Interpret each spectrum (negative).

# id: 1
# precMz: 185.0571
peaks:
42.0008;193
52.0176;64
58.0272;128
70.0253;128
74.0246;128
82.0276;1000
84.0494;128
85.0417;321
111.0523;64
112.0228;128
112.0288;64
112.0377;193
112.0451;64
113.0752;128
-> The ion is C7H9N2O4-. Another ion of the same compound would help confirm this. Retention 7.1 min.

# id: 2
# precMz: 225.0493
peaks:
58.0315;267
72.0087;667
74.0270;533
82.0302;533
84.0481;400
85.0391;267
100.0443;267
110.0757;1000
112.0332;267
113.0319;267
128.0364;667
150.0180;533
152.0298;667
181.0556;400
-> The ion is C7H10N2NaO5-. Another ion of the same compound would help confirm this. Retention 7.1 min.

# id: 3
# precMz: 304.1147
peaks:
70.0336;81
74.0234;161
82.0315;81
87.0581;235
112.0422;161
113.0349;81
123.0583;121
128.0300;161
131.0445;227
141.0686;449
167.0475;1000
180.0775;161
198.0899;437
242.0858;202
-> Likely formula C11H19N3O7 ([M-H]-, ion C11H18N3O7-). A better scan would help confirm this. Retention 7.1 min.
Peak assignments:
74.0234 = C2H4NO2-
113.0349 = C4H5N2O2-
180.0775 = C8H10N3O2-

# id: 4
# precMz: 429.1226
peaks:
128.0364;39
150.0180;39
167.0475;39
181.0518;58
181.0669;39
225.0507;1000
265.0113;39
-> Tentative composition C15H25O14-. Another ion of the same compound would help confirm this. Much of the strong signal is not assigned to this ion. Retention 7.1 min.

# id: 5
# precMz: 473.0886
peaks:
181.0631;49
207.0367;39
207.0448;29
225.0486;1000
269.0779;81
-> Candidate ion formulas, none certain: C19H22O12P- (100% of fragment height). Retention 7.1 min.

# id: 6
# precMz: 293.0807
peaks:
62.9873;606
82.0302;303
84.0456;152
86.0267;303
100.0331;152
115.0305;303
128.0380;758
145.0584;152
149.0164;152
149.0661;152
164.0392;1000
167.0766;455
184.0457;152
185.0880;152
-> Tentative composition C10H17N2O6S-. Class: Carboxylic acids and derivatives. Retention 7.1 min.
Peak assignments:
82.0302 = C4H4NO-
84.0456 = C4H6NO-
149.0164 = C7H5N2S-
164.0392 = C5H10NO3S-

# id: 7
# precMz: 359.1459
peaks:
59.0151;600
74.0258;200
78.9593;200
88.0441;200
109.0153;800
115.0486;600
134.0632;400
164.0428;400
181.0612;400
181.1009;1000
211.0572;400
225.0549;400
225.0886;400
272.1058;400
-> By mass alone: 74.0258 C2H4NO2-, 59.0151 C2H3O2-. Often a marker: 74.0258 (glycinate); isomers are possible. Retention 7.1 min.

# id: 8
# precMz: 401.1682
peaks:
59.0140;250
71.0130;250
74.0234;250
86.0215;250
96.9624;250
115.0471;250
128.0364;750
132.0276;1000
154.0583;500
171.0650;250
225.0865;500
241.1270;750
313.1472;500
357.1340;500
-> By mass alone: 74.0234 C2H4NO2-, 71.0130 C3H3O2-, 59.0140 C2H3O2-. Often a marker: 74.0234 (glycinate); isomers are possible. Retention 7.1 min.

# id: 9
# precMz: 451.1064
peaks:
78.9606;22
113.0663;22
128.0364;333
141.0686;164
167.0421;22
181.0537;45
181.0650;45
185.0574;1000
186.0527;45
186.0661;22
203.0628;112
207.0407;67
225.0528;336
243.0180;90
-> Tentative composition C15H24NaO14-. Another ion of the same compound would help confirm this. Retention 7.1 min.
Peak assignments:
181.0650 = C13H9O-

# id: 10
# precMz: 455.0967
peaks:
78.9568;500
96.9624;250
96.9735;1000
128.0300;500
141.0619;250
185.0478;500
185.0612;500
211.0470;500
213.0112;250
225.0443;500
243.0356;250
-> The ion is C17H20N4O9P-. Retention 7.1 min.

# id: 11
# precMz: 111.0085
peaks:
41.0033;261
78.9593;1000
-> The ion is C5H3O3-. Much of the strong signal is not assigned to this ion. Retention 7.1 min.

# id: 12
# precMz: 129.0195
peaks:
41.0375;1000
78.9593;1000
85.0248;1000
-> Likely formula C5H6O4 ([M-H]-, ion C5H5O4-). Much of the strong signal is not assigned to this ion. Retention 7.1 min.

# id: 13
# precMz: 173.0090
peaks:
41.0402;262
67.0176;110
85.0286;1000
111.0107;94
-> Likely Aconitic acid, O=C(O)C=C(CC(=O)O)C(=O)O (C6H6O6, [M-H]-). Retention 7.1 min.
Ranked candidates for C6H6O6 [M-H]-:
0.80 Aconitic acid, O=C(O)C=C(CC(=O)O)C(=O)O
0.03 3,4-dihydroxyhexa-2,4-dienedioic acid, O=C(O)C=C(O)C(O)=CC(=O)O
0.17 other
Peak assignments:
41.0402 = C3H5-
67.0176 = C4H3O-
85.0286 = C4H5O2-

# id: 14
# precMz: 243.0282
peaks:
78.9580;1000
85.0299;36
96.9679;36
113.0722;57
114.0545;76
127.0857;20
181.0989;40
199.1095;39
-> Likely formula C6H13O8P ([M-H]-, ion C6H12O8P-). A better scan would help confirm this. Retention 7.1 min.
Ranked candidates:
0.09 beta-fucose 1-phosphate, CC1OC(OP(=O)(O)O)C(O)C(O)C1O as [M-H]-
0.05 Sorbitol-6-phosphate, O=P(O)(O)OCC(O)C(O)C(O)C(O)CO as [M-H-H2O]-
0.04 COC1C(COP(=O)(O)O)OC(O)C1O as [M-H]-
0.03 COC1OC(COP(=O)(O)O)C(O)C1O as [M-H]-
0.79 other
Peak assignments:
78.9580 = O3P-

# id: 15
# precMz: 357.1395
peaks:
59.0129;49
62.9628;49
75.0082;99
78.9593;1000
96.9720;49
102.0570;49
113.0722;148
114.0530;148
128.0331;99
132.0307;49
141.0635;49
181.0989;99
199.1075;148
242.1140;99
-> By mass alone: 113.0722 C5H9N2O-, 75.0082 C2H3O3-. Retention 7.1 min.

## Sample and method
Organism: Homo sapiens
Mass spectrometer: ABI Sciex 6600 TripleTOF
This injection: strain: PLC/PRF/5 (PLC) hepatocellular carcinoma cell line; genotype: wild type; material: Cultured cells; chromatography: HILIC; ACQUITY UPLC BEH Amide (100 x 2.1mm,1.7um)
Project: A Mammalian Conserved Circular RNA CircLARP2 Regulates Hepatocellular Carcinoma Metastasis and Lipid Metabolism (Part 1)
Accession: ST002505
